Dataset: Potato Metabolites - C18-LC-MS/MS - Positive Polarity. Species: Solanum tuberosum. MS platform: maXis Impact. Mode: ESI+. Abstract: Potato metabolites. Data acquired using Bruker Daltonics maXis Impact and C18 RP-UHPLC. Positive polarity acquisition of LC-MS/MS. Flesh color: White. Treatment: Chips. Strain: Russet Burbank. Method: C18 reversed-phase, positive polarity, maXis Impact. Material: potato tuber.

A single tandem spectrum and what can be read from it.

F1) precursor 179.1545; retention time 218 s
94.065	8	C6H8N+ (loss of C5H11N)
106.064	10	C7H8N+ (loss of C4H11N)
107.061	13	C6H7N2+ (loss of C5H12)
108.072	8
109.077	17	C6H9N2+ (loss of C5H10)
120.067	8
121.077	23	C7H9N2+ (loss of C4H10)
122.086	12
123.092	16	C7H11N2+ (loss of C4H8)
125.072	7
133.077	12
135.091	100
136.098	12
147.092	9
149.106	10	C9H13N2+ (loss of C2H6)
159.091	7
163.087	11
163.122	13	C10H15N2+ (loss of CH4)
Best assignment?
C11H19N2+; most likely C11H18N2 as [M+H]+. No structure assigned. Confidence 0.83.
Possible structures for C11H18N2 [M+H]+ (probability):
  Cc1cnc(C)c(CCC(C)C)n1, p=7%
  CCC(C)c1cnc(C(C)C)cn1, p=4%
  not listed, p=89%
